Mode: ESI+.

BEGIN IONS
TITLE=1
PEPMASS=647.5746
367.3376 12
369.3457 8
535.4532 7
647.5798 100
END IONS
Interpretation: C45H75O2+; most likely C45H74O2 as [M+H]+. No structure assigned. Likely class: Steroids and steroid derivatives. Retention time: 10.5 min.
Peak assignments: 367.3376: C27H43+; 535.4532: C37H59O2+; 647.5798: C45H75O2+ (precursor)

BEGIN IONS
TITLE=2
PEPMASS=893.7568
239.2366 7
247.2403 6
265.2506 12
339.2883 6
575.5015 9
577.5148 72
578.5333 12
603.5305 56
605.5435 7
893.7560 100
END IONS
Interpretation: Best ion formula, uncertain: C56H102NaO6+. Retention time: 10.6 min.
Peak assignments: 239.2366: C16H31O+; 265.2506: C16H34NaO+; 577.5148: C35H70NaO4+; 603.5305: C37H72NaO4+; 893.7560: C56H102NaO6+ (precursor)

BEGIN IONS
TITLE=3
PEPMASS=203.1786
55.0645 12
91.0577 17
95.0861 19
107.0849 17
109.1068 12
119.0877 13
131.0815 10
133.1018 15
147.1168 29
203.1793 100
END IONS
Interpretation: The ion is C15H23+. A better scan would help confirm this. Retention time: 10.7 min.

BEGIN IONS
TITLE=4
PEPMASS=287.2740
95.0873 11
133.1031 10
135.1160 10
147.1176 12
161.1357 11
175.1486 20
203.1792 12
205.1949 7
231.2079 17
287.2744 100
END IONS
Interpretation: The ion is C21H35+. A better scan would help confirm this. Retention time: 10.7 min.

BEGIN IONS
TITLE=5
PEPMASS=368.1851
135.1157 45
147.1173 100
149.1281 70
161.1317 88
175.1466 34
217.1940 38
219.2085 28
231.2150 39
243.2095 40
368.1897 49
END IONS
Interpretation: Best ion formula, uncertain: C22H26NO4+. Retention time: 10.7 min.

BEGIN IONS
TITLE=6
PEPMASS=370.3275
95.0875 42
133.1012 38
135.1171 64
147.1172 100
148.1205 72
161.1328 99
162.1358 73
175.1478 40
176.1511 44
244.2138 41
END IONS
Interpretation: Small ions: 161.1328 C12H17+, 147.1172 C11H15+, 135.1171 C10H15+, 133.1012 C10H13+. Retention time: 10.7 min.

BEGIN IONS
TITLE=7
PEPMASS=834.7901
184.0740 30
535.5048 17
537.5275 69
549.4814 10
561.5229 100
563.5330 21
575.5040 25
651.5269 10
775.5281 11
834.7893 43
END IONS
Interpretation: C53H104NO5+; most likely C53H100O5 as [M+NH4]+. No structure assigned. A better scan would help confirm this. Retention time: 10.8 min.
Peak assignments: 184.0740: C9H12O4+•; 537.5275: C35H69O3+; 561.5229: C37H69O3+; 834.7893: C53H104NO5+ (precursor)

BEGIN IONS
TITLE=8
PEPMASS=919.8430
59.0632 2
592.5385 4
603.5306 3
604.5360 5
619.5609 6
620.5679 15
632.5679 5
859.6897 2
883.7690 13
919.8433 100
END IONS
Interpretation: Best ion formula, uncertain: C57H111N2O6+. Another ion of the same compound would help confirm this. Retention time: 10.8 min.

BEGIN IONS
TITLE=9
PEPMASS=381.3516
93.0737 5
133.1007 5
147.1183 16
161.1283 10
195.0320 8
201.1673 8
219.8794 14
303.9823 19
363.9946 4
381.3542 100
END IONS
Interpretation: Small ions: 133.1007 C10H13+. Retention time: 10.8 min.

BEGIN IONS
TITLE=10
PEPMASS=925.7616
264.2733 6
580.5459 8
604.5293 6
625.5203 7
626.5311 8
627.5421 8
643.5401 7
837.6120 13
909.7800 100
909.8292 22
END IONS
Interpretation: The ion is C57H106KO6+. Another ion of the same compound would help confirm this. Retention time: 10.9 min.

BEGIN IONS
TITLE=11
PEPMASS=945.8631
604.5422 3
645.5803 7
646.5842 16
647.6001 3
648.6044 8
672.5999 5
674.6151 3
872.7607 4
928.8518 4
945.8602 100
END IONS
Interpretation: Best ion formula, uncertain: C59H113N2O6+. Another ion of the same compound would help confirm this. Retention time: 10.9 min.
Peak assignments: 647.6001: C42H79O4+; 945.8602: C59H113N2O6+ (precursor)

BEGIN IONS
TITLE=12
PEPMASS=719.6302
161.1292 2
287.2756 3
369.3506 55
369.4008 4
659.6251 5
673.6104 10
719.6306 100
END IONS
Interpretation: Tentatively CCCCCc1oc(CCCCCCCCCCC(=O)OC2CCC3(C)C(=CCC4C3CCC3(C)C(C(C)CCCC(C)C)CCC43)C2)c(C)c1C or a related isomer (C49H82O3, [M+H]+). Likely class: Steroids and steroid derivatives. A better scan would help confirm this. Retention time: 10.9 min.
Peak assignments: 369.3506: C27H45+; 719.6306: C49H83O3+ (precursor)
Possible structures for C49H82O3 [M+H]+ (probability): CCCCCc1oc(CCCCCCCCCCC(=O)OC2CCC3(C)C(=CCC4C3CCC3(C)C(C(C)CCCC(C)C)CCC43)C2)c(C)c1C 15%; CCCc1oc(CCCCCCCCCCCCC(=O)OC2CCC3(C)C(=CCC4C3CCC3(C)C(C(C)CCCC(C)C)CCC43)C2)c(C)c1C 11%; none of these 74%

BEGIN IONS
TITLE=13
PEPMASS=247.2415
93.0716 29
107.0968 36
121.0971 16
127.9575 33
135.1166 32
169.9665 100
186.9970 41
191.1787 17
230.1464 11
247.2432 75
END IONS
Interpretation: Best ion formula, uncertain: C18H31+. A better scan would help confirm this. Much of the strong signal is not assigned to this ion. Retention time: 10.9 min.

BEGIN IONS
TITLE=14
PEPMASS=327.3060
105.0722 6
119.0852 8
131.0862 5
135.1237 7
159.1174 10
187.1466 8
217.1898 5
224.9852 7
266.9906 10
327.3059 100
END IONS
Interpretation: Small ions: 159.1174 C12H15+, 131.0862 C10H11+, 119.0852 C9H11+. Retention time: 10.9 min.

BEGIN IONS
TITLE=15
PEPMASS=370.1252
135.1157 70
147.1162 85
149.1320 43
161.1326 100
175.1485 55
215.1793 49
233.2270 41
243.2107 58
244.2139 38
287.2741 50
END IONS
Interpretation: Small ions: 161.1326 C12H17+, 149.1320 C11H17+, 147.1162 C11H15+. Retention time: 10.9 min.

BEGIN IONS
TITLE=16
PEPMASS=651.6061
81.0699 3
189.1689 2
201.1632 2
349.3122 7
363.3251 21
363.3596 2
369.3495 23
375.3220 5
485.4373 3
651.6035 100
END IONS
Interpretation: Tentative formulas, best first: C40H79N2O4+ 0.12. Small ions: 81.0699 C6H9+. Retention time: 10.9 min.

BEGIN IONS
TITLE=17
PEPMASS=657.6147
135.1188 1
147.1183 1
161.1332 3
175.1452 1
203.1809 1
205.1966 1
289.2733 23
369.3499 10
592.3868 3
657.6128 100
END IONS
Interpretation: Tentative formulas, best first: C44H81O3+ 0.30; C39H81N2O5+ 0.12. Small ions: 161.1332 C12H17+. Retention time: 10.9 min.

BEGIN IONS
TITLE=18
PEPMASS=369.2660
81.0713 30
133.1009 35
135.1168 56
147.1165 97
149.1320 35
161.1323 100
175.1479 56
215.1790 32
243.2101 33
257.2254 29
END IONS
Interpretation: Small ions: 161.1323 C12H17+, 149.1320 C11H17+, 147.1165 C11H15+, 135.1168 C10H15+, 133.1009 C10H13+. Retention time: 11.0 min.

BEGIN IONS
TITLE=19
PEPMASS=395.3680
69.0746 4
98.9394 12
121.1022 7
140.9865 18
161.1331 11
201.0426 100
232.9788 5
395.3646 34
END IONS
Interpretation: Small ions: 161.1331 C12H17+, 121.1022 C9H13+. Retention time: 11.0 min.

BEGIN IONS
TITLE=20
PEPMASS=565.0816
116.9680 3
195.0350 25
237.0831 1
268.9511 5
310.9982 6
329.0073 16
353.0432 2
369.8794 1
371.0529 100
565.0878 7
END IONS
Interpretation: Tentative formulas, best first: C27H22N2O8PS+ 0.11. Retention time: 11.3 min.

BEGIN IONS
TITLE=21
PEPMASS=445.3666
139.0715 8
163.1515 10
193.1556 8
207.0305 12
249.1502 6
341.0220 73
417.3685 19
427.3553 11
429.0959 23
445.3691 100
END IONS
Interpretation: Reads as siloxane background ion. Retention time: 11.3 min.

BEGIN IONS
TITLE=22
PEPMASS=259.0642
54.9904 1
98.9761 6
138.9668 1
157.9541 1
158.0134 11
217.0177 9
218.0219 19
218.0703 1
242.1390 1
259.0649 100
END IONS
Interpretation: Likely iron adduct ion: FeC13H17NO+. Retention time: 11.4 min.

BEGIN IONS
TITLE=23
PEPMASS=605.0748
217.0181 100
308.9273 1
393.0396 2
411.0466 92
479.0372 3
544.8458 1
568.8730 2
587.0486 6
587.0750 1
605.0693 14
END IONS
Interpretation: Tentative formulas, best first: C18H27N2O17P2+ 0.18. Retention time: 11.4 min.

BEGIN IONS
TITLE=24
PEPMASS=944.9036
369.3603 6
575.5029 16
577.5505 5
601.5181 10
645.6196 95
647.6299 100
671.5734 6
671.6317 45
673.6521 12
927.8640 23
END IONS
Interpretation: Best ion formula, uncertain: C61H118NO5+. A better scan would help confirm this. Retention time: 11.5 min.
Peak assignments: 575.5029: C37H67O4+; 645.6196: C43H81O3+; 671.6317: C45H83O3+; 673.6521: C45H85O3+

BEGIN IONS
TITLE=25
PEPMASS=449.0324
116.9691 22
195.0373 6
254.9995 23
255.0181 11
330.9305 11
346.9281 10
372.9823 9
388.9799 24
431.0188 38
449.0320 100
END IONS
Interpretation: Reads as inorganic or metal-containing ion. Retention time: 13.0 min.

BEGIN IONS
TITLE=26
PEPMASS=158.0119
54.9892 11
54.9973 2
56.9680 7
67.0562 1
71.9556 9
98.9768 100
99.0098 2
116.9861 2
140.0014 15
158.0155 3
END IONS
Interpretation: Reads as inorganic or metal-containing ion. Retention time: 13.1 min.

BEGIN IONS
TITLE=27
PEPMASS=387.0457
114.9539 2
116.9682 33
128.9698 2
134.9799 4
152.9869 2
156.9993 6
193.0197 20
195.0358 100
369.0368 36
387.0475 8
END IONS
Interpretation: Neutral losses: H2O to 369.0368. Retention time: 13.2 min.

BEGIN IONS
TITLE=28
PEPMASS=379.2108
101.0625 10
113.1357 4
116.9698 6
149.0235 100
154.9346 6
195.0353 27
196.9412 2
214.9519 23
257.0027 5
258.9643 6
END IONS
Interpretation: Best ion formula, uncertain: C21H31O6+. Retention time: 13.4 min.
Peak assignments: 149.0235: C8H5O3+

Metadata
Source: Homo sapiens
Method: QTOF positive mode
Material: plasma
Data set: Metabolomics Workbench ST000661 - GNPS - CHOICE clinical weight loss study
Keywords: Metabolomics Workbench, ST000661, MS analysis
